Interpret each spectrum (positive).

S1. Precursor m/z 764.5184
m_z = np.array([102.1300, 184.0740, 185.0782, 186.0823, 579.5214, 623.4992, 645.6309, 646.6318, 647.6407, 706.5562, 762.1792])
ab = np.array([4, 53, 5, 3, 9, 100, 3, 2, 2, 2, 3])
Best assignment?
Ion formula C43H75NO8P+; adduct and structure open. Elutes at 8.8 min.

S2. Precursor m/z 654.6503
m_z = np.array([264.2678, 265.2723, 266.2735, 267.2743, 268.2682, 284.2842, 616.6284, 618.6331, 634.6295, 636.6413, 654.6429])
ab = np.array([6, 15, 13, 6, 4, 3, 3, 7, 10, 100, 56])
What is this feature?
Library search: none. Formula candidates: C45H84NO+ 0.81. The first would be C45H83NO as [M+H]+. Under C45H84NO+: assigned ions: 636.6413 C45H82N+, 264.2678 C18H34N+. Neutral losses: H2O to 636.6413. Elutes at 8.9 min.

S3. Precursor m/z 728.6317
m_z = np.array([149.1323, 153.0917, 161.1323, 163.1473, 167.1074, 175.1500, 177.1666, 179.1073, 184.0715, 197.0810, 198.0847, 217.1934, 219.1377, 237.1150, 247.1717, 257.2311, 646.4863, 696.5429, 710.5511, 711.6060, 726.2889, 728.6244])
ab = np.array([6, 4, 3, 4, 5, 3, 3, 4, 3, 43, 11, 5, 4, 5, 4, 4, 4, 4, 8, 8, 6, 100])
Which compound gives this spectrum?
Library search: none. Formula: undetermined. Neutral losses: NH3 to 711.6060. Small ions: 161.1323 C12H17+, 149.1323 C11H17+. Elutes at 8.9 min.

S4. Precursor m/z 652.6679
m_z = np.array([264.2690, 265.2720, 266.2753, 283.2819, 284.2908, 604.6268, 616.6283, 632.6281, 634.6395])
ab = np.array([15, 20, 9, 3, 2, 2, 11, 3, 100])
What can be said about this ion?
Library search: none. Formula candidates: C46H86N+ 0.14. Elutes at 8.9 min.

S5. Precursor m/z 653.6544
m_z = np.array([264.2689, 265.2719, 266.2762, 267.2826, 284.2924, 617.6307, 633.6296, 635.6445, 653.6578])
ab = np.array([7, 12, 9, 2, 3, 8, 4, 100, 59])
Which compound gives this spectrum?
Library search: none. Formula candidates: C41H85N2O3+ 0.57; C46H85O+ 0.42. The first would be C41H84N2O3 as [M+H]+. Under C41H85N2O3+: peaks explained: 635.6445 C41H83N2O2+, 617.6307 C41H81N2O+, 264.2689 C18H34N+. Neutral losses: H2O to 635.6445. Elutes at 8.9 min.

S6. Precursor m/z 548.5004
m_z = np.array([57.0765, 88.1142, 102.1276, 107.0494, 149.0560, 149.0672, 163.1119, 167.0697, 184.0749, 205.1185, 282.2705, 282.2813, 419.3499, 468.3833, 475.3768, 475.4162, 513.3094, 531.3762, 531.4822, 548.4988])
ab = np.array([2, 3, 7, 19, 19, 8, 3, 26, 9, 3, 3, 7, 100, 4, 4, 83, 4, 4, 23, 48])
assignment = ["", "", "", "C7H7O+", "", "", "", "C9H11O3+", "", "", "", "C18H36NO+", "C27H47O3+ (loss of C8H19N)", "", "", "C31H55O3+ (loss of C4H11N)", "", "", "", "precursor"]
Annotation?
Likely Irganox 1076, CCCCCCCCCCCCCCCCCCOC(=O)CCc1cc(C(C)(C)C)c(O)c(C(C)(C)C)c1 or a close isomer (C35H62O3, [M+NH4]+). Class: Fatty Acyls. Elutes at 9.1 min.
Structure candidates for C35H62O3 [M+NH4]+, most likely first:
38% Irganox 1076, CCCCCCCCCCCCCCCCCCOC(=O)CCc1cc(C(C)(C)C)c(O)c(C(C)(C)C)c1
3% octadecyl 3-(2,3-ditert-butyl-4-hydroxyphenyl)propanoate, CCCCCCCCCCCCCCCCCCOC(=O)CCc1ccc(O)c(C(C)(C)C)c1C(C)(C)C
59% not listed

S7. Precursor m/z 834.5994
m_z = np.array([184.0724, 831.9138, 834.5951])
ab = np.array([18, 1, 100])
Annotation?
Likely formula C48H84NO8P ([M+H]+, ion C48H85NO8P+). This scan alone may not settle the call. Elutes at 9.2 min.

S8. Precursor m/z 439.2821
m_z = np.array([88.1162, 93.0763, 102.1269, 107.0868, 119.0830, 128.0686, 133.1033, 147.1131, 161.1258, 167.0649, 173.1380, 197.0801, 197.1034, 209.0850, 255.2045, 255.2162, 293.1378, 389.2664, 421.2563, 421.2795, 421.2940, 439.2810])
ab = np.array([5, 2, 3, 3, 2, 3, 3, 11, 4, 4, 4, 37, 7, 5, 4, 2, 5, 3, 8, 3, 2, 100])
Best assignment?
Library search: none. Formula: undetermined. Small ions: 107.0868 C8H11+, 102.1269 C6H16N+. Elutes at 9.5 min.

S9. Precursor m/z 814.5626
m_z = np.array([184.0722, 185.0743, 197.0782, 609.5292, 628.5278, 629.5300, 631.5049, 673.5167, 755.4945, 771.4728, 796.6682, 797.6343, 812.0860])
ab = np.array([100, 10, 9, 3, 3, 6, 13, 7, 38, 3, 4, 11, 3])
assignment = ["", "", "C8H14NaO4+", "", "", "", "", "", "C43H73NaO7P+ (loss of C3H9N)", "", "", "", ""]
Best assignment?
Best ion formula, uncertain: C46H82NNaO7P+. Class: Glycerophospholipids. Elutes at 9.8 min.

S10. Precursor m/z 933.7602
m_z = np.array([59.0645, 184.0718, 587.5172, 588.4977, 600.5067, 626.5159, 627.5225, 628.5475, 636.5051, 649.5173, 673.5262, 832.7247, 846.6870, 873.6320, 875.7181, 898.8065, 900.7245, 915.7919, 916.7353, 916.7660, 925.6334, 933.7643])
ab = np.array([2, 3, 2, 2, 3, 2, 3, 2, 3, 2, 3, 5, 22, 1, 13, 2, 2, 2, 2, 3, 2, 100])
assignment = ["", "", "C35H72O4P+", "", "", "", "", "", "", "C36H74O7P+", "", "", "", "", "C49H100N2O8P+ (loss of C3H6O)", "", "", "", "C52H103NO9P+ (loss of NH3)", "", "", "precursor"]
Which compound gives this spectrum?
Best ion formula, uncertain: C52H106N2O9P+. Elutes at 9.9 min.

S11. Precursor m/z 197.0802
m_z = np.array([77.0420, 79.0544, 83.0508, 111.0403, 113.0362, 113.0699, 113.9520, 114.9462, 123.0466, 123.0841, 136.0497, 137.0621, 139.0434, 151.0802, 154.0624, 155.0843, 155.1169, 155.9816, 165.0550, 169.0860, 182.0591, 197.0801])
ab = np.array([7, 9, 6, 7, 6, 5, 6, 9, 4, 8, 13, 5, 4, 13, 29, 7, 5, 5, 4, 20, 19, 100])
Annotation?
Ion formula C10H13O4+; adduct and structure open. This scan alone may not settle the call. Elutes at 10.0 min.

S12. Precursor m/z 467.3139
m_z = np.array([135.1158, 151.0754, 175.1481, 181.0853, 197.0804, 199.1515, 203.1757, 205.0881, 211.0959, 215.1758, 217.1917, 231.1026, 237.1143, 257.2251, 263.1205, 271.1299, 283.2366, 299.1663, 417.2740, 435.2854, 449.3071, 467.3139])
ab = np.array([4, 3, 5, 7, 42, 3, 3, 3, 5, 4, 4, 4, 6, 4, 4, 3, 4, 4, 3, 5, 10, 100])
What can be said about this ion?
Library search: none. Formula: undetermined. Neutral losses: H2O to 449.3071. Elutes at 10.0 min.

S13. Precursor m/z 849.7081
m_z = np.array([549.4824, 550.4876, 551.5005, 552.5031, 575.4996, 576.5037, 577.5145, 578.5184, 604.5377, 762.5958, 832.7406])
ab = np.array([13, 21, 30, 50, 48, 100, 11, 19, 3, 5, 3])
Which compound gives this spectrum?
Best ion formula, uncertain: C52H97O8+. Elutes at 10.2 min.

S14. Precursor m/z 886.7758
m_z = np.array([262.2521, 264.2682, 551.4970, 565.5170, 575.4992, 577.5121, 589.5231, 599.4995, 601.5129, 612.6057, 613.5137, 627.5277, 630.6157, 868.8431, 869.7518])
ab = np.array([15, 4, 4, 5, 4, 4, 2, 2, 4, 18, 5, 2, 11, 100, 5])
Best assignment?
Ion formula C56H104NO6+; adduct and structure open. Elutes at 10.4 min.

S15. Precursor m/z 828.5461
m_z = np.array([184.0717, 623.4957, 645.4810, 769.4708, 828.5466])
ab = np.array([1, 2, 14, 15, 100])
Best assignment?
Ion formula C46H80NNaO8P+; adduct and structure open. Class: Glycerophospholipids. Elutes at 10.7 min.

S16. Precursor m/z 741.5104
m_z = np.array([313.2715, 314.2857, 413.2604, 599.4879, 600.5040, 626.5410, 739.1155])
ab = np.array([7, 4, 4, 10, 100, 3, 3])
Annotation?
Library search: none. Formula: undetermined. Elutes at 10.8 min.

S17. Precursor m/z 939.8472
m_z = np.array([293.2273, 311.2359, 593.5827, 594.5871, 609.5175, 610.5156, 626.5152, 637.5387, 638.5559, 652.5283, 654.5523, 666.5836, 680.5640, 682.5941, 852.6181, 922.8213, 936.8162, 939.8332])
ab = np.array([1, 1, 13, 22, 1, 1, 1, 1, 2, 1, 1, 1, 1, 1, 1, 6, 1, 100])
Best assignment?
Best ion formula, uncertain: C61H112NO5+. The selected precursor is its M+1 isotope peak. Elutes at 11.1 min.

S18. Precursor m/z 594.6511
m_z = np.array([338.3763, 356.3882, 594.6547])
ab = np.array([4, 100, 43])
assignment = ["", "C23H50NO+", "precursor"]
Which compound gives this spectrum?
Best ion formula, uncertain: C40H84NO+. Elutes at 11.4 min.

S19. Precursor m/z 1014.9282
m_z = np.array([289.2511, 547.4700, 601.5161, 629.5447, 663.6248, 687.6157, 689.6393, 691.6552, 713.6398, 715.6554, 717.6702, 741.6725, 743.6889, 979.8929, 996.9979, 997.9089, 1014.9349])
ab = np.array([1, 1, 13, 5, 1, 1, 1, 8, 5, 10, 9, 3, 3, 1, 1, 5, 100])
assignment = ["C20H33O+", "", "C39H69O4+", "", "C43H83O4+", "", "C45H85O4+", "C45H87O4+", "C47H85O4+", "C47H87O4+", "C47H89O4+", "C49H89O4+", "C49H91O4+", "", "", "C65H121O6+ (loss of NH3)", "precursor"]
Annotation?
Best ion formula, uncertain: C65H124NO6+. Elutes at 11.6 min.

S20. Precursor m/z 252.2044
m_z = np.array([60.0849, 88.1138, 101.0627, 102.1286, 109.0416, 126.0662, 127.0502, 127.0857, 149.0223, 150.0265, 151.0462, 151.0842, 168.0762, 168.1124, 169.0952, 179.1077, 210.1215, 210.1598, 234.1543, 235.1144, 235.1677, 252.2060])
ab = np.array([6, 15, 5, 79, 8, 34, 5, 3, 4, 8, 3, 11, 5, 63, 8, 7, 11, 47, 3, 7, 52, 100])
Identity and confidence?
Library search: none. Formula candidates: C14H26N3O+ 0.11. Neutral losses: C3H6 to 210.1598. Small ions: 102.1286 C6H16N+. Elutes at 11.7 min.

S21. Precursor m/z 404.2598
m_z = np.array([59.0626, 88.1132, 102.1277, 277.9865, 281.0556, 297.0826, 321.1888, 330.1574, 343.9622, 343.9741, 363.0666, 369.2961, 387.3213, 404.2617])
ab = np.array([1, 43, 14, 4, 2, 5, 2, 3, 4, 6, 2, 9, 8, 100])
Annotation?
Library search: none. Formula: undetermined. Small ions: 102.1277 C6H16N+, 88.1132 C5H14N+. Elutes at 12.4 min.

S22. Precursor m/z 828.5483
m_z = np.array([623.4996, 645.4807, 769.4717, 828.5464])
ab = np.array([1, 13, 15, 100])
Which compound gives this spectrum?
Ion formula C46H80NNaO8P+; adduct and structure open. Elutes at 12.4 min.

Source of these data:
Organism: Mus musculus
Run details: genotype: db/m; health: control; enos background: +/+; material: kidney
Project: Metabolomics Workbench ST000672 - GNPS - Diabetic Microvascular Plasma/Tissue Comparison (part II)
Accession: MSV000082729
